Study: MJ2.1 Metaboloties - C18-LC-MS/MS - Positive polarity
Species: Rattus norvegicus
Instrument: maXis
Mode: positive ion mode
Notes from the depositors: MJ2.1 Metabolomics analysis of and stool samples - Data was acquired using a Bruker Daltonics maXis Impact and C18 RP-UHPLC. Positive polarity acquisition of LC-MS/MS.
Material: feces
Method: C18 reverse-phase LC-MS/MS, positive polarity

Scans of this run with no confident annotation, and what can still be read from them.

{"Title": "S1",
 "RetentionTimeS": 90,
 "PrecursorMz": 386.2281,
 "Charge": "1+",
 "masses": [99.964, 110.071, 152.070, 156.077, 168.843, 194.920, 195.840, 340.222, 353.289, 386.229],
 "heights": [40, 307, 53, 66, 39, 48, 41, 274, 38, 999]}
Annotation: Best ion formula, uncertain: C18H32N3O6+. Class: Carboxylic acids and derivatives. (p = 0.62).
Fragment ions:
  110.071: C5H8N3+
  152.070: C8H10NO2+
  156.077: C6H10N3O2+
  340.222: C17H30N3O4+
  386.229: C18H32N3O6+ (precursor)

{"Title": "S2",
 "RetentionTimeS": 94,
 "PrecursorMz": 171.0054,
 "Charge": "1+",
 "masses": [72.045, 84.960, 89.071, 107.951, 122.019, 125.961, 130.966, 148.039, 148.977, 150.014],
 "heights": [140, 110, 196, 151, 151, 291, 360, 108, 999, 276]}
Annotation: Reads as inorganic or metal-containing ion. (p = 0.80)

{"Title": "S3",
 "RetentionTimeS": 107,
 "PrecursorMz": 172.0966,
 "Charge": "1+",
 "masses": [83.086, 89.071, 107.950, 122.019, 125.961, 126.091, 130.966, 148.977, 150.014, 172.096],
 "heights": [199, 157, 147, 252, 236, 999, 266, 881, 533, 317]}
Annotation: Best ion formula, uncertain: C8H14NO3+. The call may need more than this one scan. Much of the strong signal is not assigned to this ion.

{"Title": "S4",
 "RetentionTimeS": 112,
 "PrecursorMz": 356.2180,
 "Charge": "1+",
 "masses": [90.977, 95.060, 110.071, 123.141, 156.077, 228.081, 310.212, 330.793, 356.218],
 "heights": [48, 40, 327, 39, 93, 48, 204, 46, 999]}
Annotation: Likely formula C17H29N3O5 ([M+H]+, ion C17H30N3O5+). Class: Carboxylic acids and derivatives. A better scan would help confirm this. (p = 0.76).
Fragment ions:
  95.060: C5H7N2+
  110.071: C5H8N3+
  156.077: C6H10N3O2+
  310.212: C16H28N3O3+
  356.218: C17H30N3O5+ (precursor)

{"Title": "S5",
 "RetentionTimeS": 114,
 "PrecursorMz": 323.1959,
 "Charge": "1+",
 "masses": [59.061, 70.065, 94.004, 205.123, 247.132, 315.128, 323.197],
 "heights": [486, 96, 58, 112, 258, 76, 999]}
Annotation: Best ion formula, uncertain: C17H27N2O4+. A better scan would help confirm this. (p = 0.72).
Fragment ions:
  59.061: C2H7N2+
  70.065: C4H8N+
  205.123: C13H17O2+
  247.132: C15H19O3+
  323.197: C17H27N2O4+ (precursor)

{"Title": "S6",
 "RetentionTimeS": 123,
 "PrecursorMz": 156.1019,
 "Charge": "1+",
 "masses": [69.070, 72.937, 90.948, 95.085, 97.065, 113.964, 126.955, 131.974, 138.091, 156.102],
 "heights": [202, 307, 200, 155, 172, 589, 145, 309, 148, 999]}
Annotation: The ion is C8H14NO2+.

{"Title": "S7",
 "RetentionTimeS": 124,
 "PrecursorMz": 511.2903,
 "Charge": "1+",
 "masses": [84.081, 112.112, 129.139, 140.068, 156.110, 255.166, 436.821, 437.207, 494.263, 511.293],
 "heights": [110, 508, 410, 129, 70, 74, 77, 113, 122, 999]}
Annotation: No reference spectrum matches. No confident formula. Mass differences fit NH3 to 494.263. Low-mass fragments fit 129.139 C7H17N2+, 112.112 C7H14N+, 84.081 C5H10N+. Often a marker: 84.081 (lysine or pipecolate immonium); isomers are possible.

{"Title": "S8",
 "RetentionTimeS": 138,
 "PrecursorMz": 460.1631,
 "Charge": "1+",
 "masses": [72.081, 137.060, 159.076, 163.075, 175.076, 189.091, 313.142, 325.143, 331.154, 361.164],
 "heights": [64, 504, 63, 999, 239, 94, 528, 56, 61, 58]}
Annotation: Likely formula C20H26O9S ([M+NH4]+, ion C20H30NO9S+). (p = 0.76).
Fragment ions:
  137.060: C8H9O2+
  163.075: C10H11O2+
  175.076: C11H11O2+
  189.091: C12H13O2+
  313.142: C19H21O4+
  331.154: C19H23O5+
  361.164: C20H25O6+
Chance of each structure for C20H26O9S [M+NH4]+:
  0.11 COc1cc(CC(CO)C(COS(=O)(=O)O)Cc2ccc(O)c(OC)c2)ccc1O (in silico)
  0.89 other

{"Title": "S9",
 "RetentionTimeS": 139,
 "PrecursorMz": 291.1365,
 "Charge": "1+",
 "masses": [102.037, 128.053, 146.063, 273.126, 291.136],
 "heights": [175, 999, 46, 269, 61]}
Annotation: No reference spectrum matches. Ranked ion formulas (unconfirmed): C12H23N2O4S+ (83% of fragment height). If right, neutral C12H22N2O4S, [M+H]+. Assuming C12H23N2O4S+: fragments: 273.126 C12H21N2O3S+, 146.063 C6H12NOS+, 128.053 C6H10NS+, 102.037 C4H8NS+. Mass differences fit H2O to 273.126.

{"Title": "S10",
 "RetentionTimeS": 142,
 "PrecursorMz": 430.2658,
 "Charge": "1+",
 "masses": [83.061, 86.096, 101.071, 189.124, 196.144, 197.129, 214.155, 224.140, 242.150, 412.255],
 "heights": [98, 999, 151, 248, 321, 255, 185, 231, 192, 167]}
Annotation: Likely formula C19H35N5O6 ([M+H]+, ion C19H36N5O6+). Class: Polypeptides. (p = 0.88).
Fragment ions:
  83.061: C4H7N2+
  86.096: C5H12N+
  101.071: C4H9N2O+
  189.124: C8H17N2O3+
  196.144: C10H18N3O+
  197.129: C10H17N2O2+
  214.155: C10H20N3O2+
  224.140: C11H18N3O2+
  242.150: C11H20N3O3+
  412.255: C19H34N5O5+
Chance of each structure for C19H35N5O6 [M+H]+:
  0.17 CC(C)CC(NC(=O)C(N)CCC(N)=O)C(=O)NC(CC(C)C)C(=O)NCC(=O)O
  0.83 other

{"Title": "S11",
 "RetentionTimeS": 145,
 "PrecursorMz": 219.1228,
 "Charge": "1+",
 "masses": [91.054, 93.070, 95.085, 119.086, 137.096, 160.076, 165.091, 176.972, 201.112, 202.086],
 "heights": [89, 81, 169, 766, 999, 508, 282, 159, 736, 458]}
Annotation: Tentatively 4-hydroxydecanedioic acid, O=C(O)CCCCCC(O)CCC(=O)O or a related isomer (C10H18O5, [M+H]+). Class: Hydroxy acids and derivatives. (p = 0.66).
Fragment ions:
  91.054: C7H7+
  93.070: C7H9+
  95.085: C7H11+
  119.086: C9H11+
  137.096: C9H13O+
  165.091: C10H13O2+
  201.112: C10H17O4+
Chance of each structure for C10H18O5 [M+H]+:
  0.30 Hydroxysebacic acid, O=C(O)CCCCCCC(O)CC(=O)O
  0.05 4-hydroxydecanedioic acid, O=C(O)CCCCCC(O)CCC(=O)O
  0.05 5-Hydroxysebacate, O=C(O)CCCCC(O)CCCC(=O)O
  0.03 2-Hydroxydecanedioic acid, O=C(O)CCCCCCCC(O)C(=O)O
  0.57 other

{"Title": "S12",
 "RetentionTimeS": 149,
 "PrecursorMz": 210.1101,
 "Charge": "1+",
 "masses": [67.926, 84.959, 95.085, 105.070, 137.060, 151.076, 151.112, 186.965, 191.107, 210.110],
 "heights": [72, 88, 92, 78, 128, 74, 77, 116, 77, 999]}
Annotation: The ion is C9H17NNaO3+. Another ion of the same compound would help confirm this.

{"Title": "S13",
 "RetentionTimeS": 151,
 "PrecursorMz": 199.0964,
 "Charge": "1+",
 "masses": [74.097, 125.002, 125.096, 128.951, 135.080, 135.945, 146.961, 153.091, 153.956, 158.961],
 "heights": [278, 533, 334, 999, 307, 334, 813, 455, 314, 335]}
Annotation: Best ion formula, uncertain: C10H15O4+. A better scan would help confirm this. Much of the strong signal is not assigned to this ion.

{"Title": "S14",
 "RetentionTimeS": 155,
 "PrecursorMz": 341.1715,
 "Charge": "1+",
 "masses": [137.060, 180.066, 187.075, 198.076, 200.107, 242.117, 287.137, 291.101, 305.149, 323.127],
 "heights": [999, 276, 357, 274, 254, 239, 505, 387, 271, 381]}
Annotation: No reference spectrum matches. No confident formula.

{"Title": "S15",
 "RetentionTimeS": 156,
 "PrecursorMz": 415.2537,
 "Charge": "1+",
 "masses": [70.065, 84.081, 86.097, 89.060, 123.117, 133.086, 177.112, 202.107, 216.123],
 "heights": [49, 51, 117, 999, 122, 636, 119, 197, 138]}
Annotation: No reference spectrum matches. Ranked ion formulas (unconfirmed): C19H35N4O6+ (97% of fragment height). Low-mass fragments fit 133.086 C6H13O3+, 123.117 C9H15+, 89.060 C4H9O2+, 86.097 C5H12N+, 84.081 C5H10N+. Often a marker: 133.086 (polyethylene glycol unit), 89.060 (polyethylene glycol unit); isomers are possible.
